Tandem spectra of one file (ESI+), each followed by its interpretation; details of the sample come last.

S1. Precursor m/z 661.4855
57.0705 9 <C4H9+>; 59.0497 8 <C3H7O+>; 67.0546 16 <C5H7+>;
69.0703 11 <C5H9+>; 71.0860 8 <C5H11+>; 81.0701 29 <C6H9+>;
83.0857 12 <C6H11+>; 89.0597 32; 93.0699 11 <C7H9+>;
95.0855 31 <C7H11+>; 97.1011 10 <C7H13+>; 107.0856 8 <C8H11+>;
109.1013 24 <C8H13+>; 121.1011 13 <C9H13+>; 123.1169 17 <C9H15+>;
133.0856 15; 135.1168 17 <C10H15+>; 149.1323 12 <C11H17+>;
163.1487 8 <C12H19+>; 343.3358 25 <C25H43+>; 344.3418 8;
661.4886 100 <C34H70NaO10+ (precursor)>
Result: Tentatively CCCCCCCCCCCCCCCCOCCOCCOCCOCCOCCOCCOCCOCCOCCO or a related isomer (C34H70O10, [M+Na]+). This ion alone may not settle the call. Eluted at 8.2 min.

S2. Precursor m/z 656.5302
57.0704 23 <C4H9+>; 59.0498 3; 69.0703 4 <C5H9+>;
71.0858 25 <C5H11+>; 73.0287 15 <C3H5O2+>; 73.0650 8 <C4H9O+>;
83.0858 4; 85.1013 17 <C6H13+>; 87.0441 9 <C4H7O2+>;
89.0597 100; 95.0855 3; 97.1011 8 <C7H13+>;
107.0703 3; 111.1172 3; 117.0909 8 <C6H13O2+>;
133.0860 44; 177.1122 16; 283.2629 32 <C18H35O2+>;
284.2660 37; 285.2682 9; 313.3091 3;
447.3479 4
Result: Tentatively CCCCCCCCCCCCCCCCOCCOCCOCCOCCOCCOCCOCCOCCOCCO or a related isomer (C34H70O10, [M+NH4]+). Eluted at 8.2 min.
Structure candidates for C34H70O10 [M+NH4]+, most likely first: CCCCCCCCCCCCCCCCOCCOCCOCCOCCOCCOCCOCCOCCOCCO: 0.36 | not listed: 0.64

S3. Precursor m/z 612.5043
57.0703 25 <C4H9+>; 69.0703 4; 71.0858 23 <C5H11+>;
73.0286 8 <C3H5O2+>; 73.0650 7 <C4H9O+>; 83.0857 4 <C6H11+>;
85.1012 18 <C6H13+>; 87.0441 7 <C4H7O2+>; 89.0597 100;
90.0634 3; 97.1011 6 <C7H13+>; 111.1170 3;
117.0907 5 <C6H13O2+>; 133.0859 52; 177.1121 15;
221.1387 3; 283.1759 3; 283.2625 15 <C18H35O2+>;
284.2663 21; 285.2676 5; 313.3106 3;
447.3486 5
Result: Tentatively CCCCCCCCCCCCOCCOCCOCCOCCOCCOCCOCCOCCOCCCC or a related isomer (C32H66O9, [M+NH4]+). Eluted at 8.3 min.
Structure candidates for C32H66O9 [M+NH4]+, most likely first: CCCCCCCCCCCCOCCOCCOCCOCCOCCOCCOCCOCCOCCCC: 0.62 | CCCCCCCCCCCCCCCCOCCOCCOCCOCCOCCOCCOCCOCCO: 0.04 | not listed: 0.34

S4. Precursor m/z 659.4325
57.0703 12 <C4H9+>; 67.0545 26 <C5H7+>; 69.0701 12 <C5H9+>;
81.0700 49 <C6H9+>; 83.0857 13 <C6H11+>; 89.0597 25 <C4H9O2+>;
93.0699 14 <C7H9+>; 95.0856 64 <C7H11+>; 97.1011 19 <C7H13+>;
107.0853 18 <C8H11+>; 109.1012 49 <C8H13+>; 121.1013 35 <C9H13+>;
123.1173 29 <C9H15+>; 133.0859 14; 135.1168 32 <C10H15+>;
137.1324 14 <C10H17+>; 149.1324 26 <C11H17+>; 163.1480 18 <C12H19+>;
177.1635 14 <C13H21+>; 191.1794 12 <C14H23+>; 343.3355 47 <C25H43+>;
659.4338 100 <C33H64NaO11+ (precursor)>
Result: Ion C33H64NaO11+, likely [M+Na]+ of C33H64O11; structure open. This ion alone may not settle the call. Eluted at 8.3 min.

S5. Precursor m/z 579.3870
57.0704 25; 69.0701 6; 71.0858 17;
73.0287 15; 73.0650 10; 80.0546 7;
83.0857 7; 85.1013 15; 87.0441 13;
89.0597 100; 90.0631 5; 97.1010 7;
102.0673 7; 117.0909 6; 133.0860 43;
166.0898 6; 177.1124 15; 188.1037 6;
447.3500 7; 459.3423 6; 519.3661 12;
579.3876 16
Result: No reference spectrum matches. Ranked ion formulas (unconfirmed): C33H55O8+ (score 0.45, explains 86%). Neutral losses: C2H4O2 to 519.3661. By mass alone: 117.0909 C6H13O2+, 97.1010 C7H13+, 89.0597 C4H9O2+, 87.0441 C4H7O2+, 85.1013 C6H13+, 83.0857 C6H11+, 73.0650 C4H9O+, 73.0287 C3H5O2+, 71.0858 C5H11+, 69.0701 C5H9+, 57.0704 C4H9+. Eluted at 8.3 min.

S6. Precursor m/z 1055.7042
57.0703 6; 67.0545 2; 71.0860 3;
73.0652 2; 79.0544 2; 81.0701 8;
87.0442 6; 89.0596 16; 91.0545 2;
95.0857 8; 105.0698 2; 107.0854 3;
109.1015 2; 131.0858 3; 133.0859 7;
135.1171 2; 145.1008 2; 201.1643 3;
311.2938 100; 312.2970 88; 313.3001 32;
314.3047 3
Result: Tentative composition C52H104NaO19+. This ion alone may not settle the call. Much of the strong signal is not assigned to this ion. Eluted at 8.3 min.

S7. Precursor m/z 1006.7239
57.0703 2; 67.0545 2; 69.0700 1;
71.0857 1; 73.0286 1; 73.0649 2;
79.0543 1; 81.0701 3; 87.0441 6 <C4H7O2+>;
89.0597 29 <C4H9O2+>; 93.0697 2; 95.0854 3;
107.0849 1; 109.1012 1; 117.0911 1;
131.0700 2; 131.0858 2; 133.0858 16;
177.1121 4 <C8H17O4+>; 311.2936 100 <C20H39O2+>; 312.2974 7;
447.3466 2
Result: Ion C50H104NO18+, likely [M+NH4]+ of C50H100O18; structure open. Eluted at 8.3 min.
Structure candidates for C50H100O18 [M+NH4]+, most likely first: CCCCCCCCCCCCCCCCCC(=O)OCCOCCOCCOCCOCCOCCOCCOCCOCCOCCOCCOCCOCCOCCOCCOCCO (in silico): 0.16 | not listed: 0.84

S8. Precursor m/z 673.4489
59.0495 13 <C3H7O+>; 67.0545 15 <C5H7+>; 69.0700 12 <C5H9+>;
71.0857 8 <C5H11+>; 73.0649 8 <C4H9O+>; 79.0543 8 <C6H7+>;
81.0699 38 <C6H9+>; 85.1011 7 <C6H13+>; 87.0442 7 <C4H7O2+>;
89.0598 56 <C4H9O2+>; 93.0700 9 <C7H9+>; 95.0854 24 <C7H11+>;
109.1013 13 <C8H13+>; 119.0859 8 <C9H11+>; 121.1012 25 <C9H13+>;
133.0859 15; 135.1169 12 <C10H15+>; 147.1164 7 <C11H15+>;
240.9319 7; 416.3559 7; 472.5473 8;
673.4477 100 <C34H66NaO11+ (precursor)>
Result: Tentatively CCCCCCCCCCCCCCCCCC(=O)OCCOCCOCCOCCOCCOCCOCCOCC(=O)O or a related isomer (C34H66O11, [M+Na]+). This scan alone may not settle the call. Eluted at 8.3 min.
Structure candidates for C34H66O11 [M+Na]+, most likely first: CCCCCCCCCCCCCCCCCC(=O)OCCOCCOCCOCCOCCOCCOCCOCC(=O)O: 0.52 | not listed: 0.48

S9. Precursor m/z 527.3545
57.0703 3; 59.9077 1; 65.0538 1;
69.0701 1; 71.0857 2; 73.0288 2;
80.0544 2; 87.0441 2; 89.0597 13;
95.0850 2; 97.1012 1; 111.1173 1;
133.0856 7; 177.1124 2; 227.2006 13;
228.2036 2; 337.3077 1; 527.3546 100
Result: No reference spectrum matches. Ranked ion formulas (unconfirmed): C27H52NaO8+ (score 0.42, explains 82%). By mass alone: 111.1173 C8H15+, 97.1012 C7H13+, 95.0850 C7H11+, 89.0597 C4H9O2+, 87.0441 C4H7O2+, 73.0288 C3H5O2+, 71.0857 C5H11+, 69.0701 C5H9+, 57.0703 C4H9+. Eluted at 8.4 min.

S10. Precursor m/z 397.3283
71.0860 24 <C5H11+>; 81.0698 21 <C6H9+>; 89.0597 33;
95.0855 20 <C7H11+>; 105.0700 100 <C8H9+>; 358.1141 20
Result: Tentative composition C22H46NaO4+. This ion alone may not settle the call. Eluted at 8.4 min.

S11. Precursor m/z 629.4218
59.0495 1 <C3H7O+>; 62.0814 1; 76.0046 1;
87.0435 1 <C4H7O2+>; 89.0597 4 <C4H9O2+>; 99.8853 1;
133.0858 4; 200.1994 1; 212.1409 1;
231.0827 2 <C8H16NaO6+>; 261.1314 1 <C10H22NaO6+>; 271.0968 1;
319.1360 16 <C12H24NaO8+>; 345.1564 1; 543.2988 1;
585.3941 2; 629.4235 100 <C32H62NaO10+ (precursor)>
Result: Tentatively CCCCCCCCCCCCCCCCCC(=O)OCCOCCOCCOCCOCCOCCOCC(=O)O or a related isomer (C32H62O10, [M+Na]+). Eluted at 8.5 min.
Structure candidates for C32H62O10 [M+Na]+, most likely first: CCCCCCCCCCCCCCCCCC(=O)OCCOCCOCCOCCOCCOCCOCC(=O)O: 0.61 | polysorbate 60, CCCCCCCCCCCCCCCCCC(=O)OCCOCC(OCCO)C1OCC(OCCO)C1OCCO: 0.03 | not listed: 0.36

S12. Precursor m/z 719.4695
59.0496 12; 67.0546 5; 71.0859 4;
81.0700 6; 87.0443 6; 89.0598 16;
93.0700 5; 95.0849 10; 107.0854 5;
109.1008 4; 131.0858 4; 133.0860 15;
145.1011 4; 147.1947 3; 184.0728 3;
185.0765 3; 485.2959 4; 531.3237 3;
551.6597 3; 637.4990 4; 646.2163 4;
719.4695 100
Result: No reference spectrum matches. Formula: undetermined. By mass alone: 145.1011 C11H13+, 131.0858 C10H11+, 109.1008 C8H13+, 107.0854 C8H11+, 95.0849 C7H11+, 93.0700 C7H9+, 89.0598 C4H9O2+, 87.0443 C4H7O2+, 81.0700 C6H9+, 71.0859 C5H11+, 67.0546 C5H7+, 59.0496 C3H7O+. Eluted at 8.5 min.

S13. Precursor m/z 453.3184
56.0471 2; 65.9997 2; 85.0284 8 <C4H5O2+>;
98.9842 2; 103.9388 2; 121.0647 33 <C8H9O+>;
171.1378 3 <C10H19O2+>; 187.0368 10; 285.0960 2;
334.3101 26; 453.3195 100 <C24H46NaO6+ (precursor)>
Result: Tentatively 2-[2-(2-octadecanoyloxyethoxy)ethoxy]acetic acid, CCCCCCCCCCCCCCCCCC(=O)OCCOCCOCC(=O)O or a related isomer (C24H46O6, [M+Na]+). This ion alone may not settle the call. Eluted at 8.5 min.

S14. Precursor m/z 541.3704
57.0703 1 <C4H9+>; 59.0497 4 <C3H7O+>; 71.0859 1;
81.0697 1 <C6H9+>; 89.0597 1; 93.0708 1 <C7H9+>;
157.0024 1; 202.8098 1; 231.0838 14 <C8H16NaO6+>;
253.9871 1; 255.2304 1; 275.1060 1;
276.7193 1; 422.2413 1; 497.3456 4;
541.3709 100 <C28H54NaO8+ (precursor)>
Result: [M+Na]+ of C28H54O8; probably CCCCCCCCCCCCCCCCCC(=O)OCCOCCOCCOCCOCC(=O)O or a near isomer. This scan alone may not settle the call. Eluted at 8.5 min.
Structure candidates for C28H54O8 [M+Na]+, most likely first: CCCCCCCCCCCCCCCCCC(=O)OCCOCCOCCOCCOCC(=O)O: 0.74 | not listed: 0.26

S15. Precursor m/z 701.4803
57.0703 2 <C4H9+>; 59.0496 14 <C3H7O+>; 60.0528 1;
81.0312 1 <C3H6NaO+>; 81.0700 1 <C6H9+>; 89.0597 3 <C4H9O2+>;
93.0698 1 <C7H9+>; 95.0859 1 <C7H11+>; 113.0600 1;
115.0752 1 <C6H11O2+>; 115.1115 1 <C7H15O+>; 117.0908 1 <C6H13O2+>;
133.0859 1; 173.1536 2 <C10H21O2+>; 311.2965 1;
312.2979 1; 313.3000 1; 447.3455 1 <C26H48NaO4+>;
501.3026 2 <C24H46NaO9+>; 557.3660 1 <C28H54NaO9+>; 701.4814 100 <C36H70NaO11+ (precursor)>
Result: Tentative composition C36H70NaO11+. This ion alone may not settle the call. Eluted at 8.5 min.

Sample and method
Organism: Homo sapiens
Instrument: Q Exactive
Study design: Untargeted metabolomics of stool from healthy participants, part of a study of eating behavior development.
Extract: ethanol-water (9:1)
Material: stool
Method: C18 RP-UHPLC, Q Exactive, positive mode
Clinical group: healthy
Study: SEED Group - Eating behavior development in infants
Keywords: Metabolomics
Repository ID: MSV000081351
